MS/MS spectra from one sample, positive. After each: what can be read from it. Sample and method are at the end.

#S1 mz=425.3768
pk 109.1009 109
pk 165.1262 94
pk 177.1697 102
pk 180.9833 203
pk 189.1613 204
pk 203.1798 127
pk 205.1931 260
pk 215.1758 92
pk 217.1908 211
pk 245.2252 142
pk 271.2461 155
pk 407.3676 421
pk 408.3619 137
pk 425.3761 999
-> Ion formula C30H49O+; adduct and structure open. Observed at 8.1 min.

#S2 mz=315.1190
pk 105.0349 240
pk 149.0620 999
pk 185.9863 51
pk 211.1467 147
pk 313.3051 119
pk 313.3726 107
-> Ion C16H20NaO5+, likely [M+Na]+ of C16H20O5; structure open. Much of the strong signal is not assigned to this ion. Observed at 8.2 min.

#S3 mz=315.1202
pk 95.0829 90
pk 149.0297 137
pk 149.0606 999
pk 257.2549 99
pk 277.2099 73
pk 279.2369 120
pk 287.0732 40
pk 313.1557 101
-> Ion C16H20NaO5+, likely [M+Na]+ of C16H20O5; structure open. A better scan would help confirm this. Estimated probability 0.77. Observed at 8.3 min.
Chance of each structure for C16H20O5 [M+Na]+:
  2-[2-(2-prop-2-ynoxyethoxy)ethoxy]ethyl benzoate, C#CCOCCOCCOCCOC(=O)c1ccccc1: 0.33
  something else: 0.67
Peaks:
  149.0606 C9H9O2+ loss of C7H11NaO3

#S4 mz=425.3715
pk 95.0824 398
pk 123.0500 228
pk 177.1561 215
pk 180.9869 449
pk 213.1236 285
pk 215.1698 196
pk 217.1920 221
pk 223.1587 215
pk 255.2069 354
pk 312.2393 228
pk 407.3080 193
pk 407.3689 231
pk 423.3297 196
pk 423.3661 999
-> Best ion formula, uncertain: C30H49O+. A better scan would help confirm this. Much of the strong signal is not assigned to this ion. Observed at 8.0 min.

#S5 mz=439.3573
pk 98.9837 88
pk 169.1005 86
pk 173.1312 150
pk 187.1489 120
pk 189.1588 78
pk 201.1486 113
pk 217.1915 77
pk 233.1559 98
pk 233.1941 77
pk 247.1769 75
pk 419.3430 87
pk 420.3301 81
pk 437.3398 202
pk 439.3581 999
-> Best ion formula, uncertain: C30H47O2+. A better scan would help confirm this. Observed at 8.3 min.

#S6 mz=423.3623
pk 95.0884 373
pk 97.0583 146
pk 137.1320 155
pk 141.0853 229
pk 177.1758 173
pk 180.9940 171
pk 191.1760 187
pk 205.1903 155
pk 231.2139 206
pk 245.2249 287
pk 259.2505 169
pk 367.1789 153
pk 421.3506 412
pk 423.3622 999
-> Best ion formula, uncertain: C30H47O+. A better scan would help confirm this. Much of the strong signal is not assigned to this ion. Observed at 8.3 min.

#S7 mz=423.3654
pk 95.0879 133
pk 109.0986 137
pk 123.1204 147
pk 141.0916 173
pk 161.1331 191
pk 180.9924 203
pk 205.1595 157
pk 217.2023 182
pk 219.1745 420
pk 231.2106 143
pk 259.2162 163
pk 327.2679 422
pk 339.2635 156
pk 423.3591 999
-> Best ion formula, uncertain: C30H47O+. A better scan would help confirm this. Observed at 8.4 min.

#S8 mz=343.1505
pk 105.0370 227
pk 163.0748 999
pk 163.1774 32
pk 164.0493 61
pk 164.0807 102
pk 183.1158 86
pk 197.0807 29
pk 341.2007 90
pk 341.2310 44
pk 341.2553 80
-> [M+H]+ of C20H22O5, probably Di(propylene glycol) dibenzoate, CC(COCC(C)OC(=O)c1ccccc1)OC(=O)c1ccccc1. A better scan would help confirm this. Estimated probability 0.76. Observed at 8.1 min.
Chance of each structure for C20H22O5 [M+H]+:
  Di(propylene glycol) dibenzoate, CC(COCC(C)OC(=O)c1ccccc1)OC(=O)c1ccccc1: 0.76
  something else: 0.24
Peaks:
  183.1158 C14H15+ loss of C6H8O5
  163.0748 C10H11O2+ loss of C10H12O3

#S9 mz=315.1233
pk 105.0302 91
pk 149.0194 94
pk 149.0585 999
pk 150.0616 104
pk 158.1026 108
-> [M+H]+ of C18H18O5, probably Diethylene glycol dibenzoate, O=C(OCCOCCOC(=O)c1ccccc1)c1ccccc1. Estimated probability 0.88. Observed at 8.2 min.
Chance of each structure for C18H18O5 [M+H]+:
  Diethylene glycol dibenzoate, O=C(OCCOCCOC(=O)c1ccccc1)c1ccccc1: 0.88
  something else: 0.12
Peaks:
  149.0585 C9H9O2+ loss of C9H10O3

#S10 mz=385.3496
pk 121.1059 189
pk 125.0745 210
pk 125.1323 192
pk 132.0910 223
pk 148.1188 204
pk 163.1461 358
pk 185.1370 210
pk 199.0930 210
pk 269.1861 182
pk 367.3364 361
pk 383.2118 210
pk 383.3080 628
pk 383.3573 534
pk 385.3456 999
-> Best ion formula, uncertain: C27H45O+. A better scan would help confirm this. Much of the strong signal is not assigned to this ion. Observed at 8.0 min.

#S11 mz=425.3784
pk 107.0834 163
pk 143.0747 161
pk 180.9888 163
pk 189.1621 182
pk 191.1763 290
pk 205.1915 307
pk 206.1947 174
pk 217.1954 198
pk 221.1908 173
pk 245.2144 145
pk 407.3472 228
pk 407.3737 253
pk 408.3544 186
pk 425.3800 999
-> Ion formula C30H49O+; adduct and structure open. A better scan would help confirm this. Observed at 8.2 min.

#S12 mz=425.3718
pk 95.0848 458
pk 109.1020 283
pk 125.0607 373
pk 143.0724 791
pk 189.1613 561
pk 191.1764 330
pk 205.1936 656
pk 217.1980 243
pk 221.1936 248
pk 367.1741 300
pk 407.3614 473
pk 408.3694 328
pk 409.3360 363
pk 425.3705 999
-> Mass differences fit H2O to 407.3614. Candidate ion formulas, none certain: C25H49N2O3+ 0.88. Top candidate: [M+H]+ of C25H48N2O3. Under C25H49N2O3+: assigned ions: 407.3614 C25H47N2O2+, 205.1936 C15H25+, 191.1764 C9H23N2O2+, 189.1613 C9H21N2O2+, 125.0607 C7H9O2+, 109.1020 C8H13+, 95.0848 C7H11+. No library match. Observed at 8.2 min.

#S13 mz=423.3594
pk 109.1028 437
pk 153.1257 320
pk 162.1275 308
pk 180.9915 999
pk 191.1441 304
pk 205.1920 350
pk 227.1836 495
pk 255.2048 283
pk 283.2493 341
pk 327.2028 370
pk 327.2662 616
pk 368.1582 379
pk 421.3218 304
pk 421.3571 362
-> Best ion formula, uncertain: C30H47O+. A better scan would help confirm this. Much of the strong signal is not assigned to this ion. Observed at 8.4 min.

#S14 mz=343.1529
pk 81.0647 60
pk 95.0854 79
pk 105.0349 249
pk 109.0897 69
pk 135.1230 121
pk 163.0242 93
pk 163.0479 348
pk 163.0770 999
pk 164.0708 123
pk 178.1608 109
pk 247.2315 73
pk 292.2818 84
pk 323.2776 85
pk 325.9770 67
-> [M+H]+ of C20H22O5; best candidate, uncertain: Di(propylene glycol) dibenzoate, CC(COCC(C)OC(=O)c1ccccc1)OC(=O)c1ccccc1. Likely class: Benzene and substituted derivatives. A better scan would help confirm this. Estimated probability 0.57. Observed at 8.0 min.
Chance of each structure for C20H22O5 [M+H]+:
  Di(propylene glycol) dibenzoate, CC(COCC(C)OC(=O)c1ccccc1)OC(=O)c1ccccc1: 0.57
  2-(2-benzoyloxypropoxy)propyl benzoate, CC(COC(=O)c1ccccc1)OCC(C)OC(=O)c1ccccc1: 0.10
  3-(3-benzoyloxypropoxy)propyl benzoate, O=C(OCCCOCCCOC(=O)c1ccccc1)c1ccccc1: 0.09
  2-(1-benzoyloxypropan-2-yloxy)propyl benzoate, CC(COC(=O)c1ccccc1)OC(C)COC(=O)c1ccccc1: 0.08
  something else: 0.16
Peaks:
  163.0770 C10H11O2+ loss of C10H12O3
  105.0349 C7H5O+
  95.0854 C7H11+

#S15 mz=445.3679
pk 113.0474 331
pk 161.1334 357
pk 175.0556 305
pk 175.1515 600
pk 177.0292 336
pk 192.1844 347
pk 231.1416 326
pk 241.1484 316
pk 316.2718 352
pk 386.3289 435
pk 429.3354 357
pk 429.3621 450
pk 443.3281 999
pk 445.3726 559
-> Best ion formula, uncertain: C29H49O3+. A better scan would help confirm this. Much of the strong signal is not assigned to this ion. Observed at 8.0 min.

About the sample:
Source given for the study: environmental samples
Instrument: maXis
Setting: temperate forest facility
Material: soil swab near human cadaver
Method: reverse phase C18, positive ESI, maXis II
Treatment: cadaver decomposition
Dataset: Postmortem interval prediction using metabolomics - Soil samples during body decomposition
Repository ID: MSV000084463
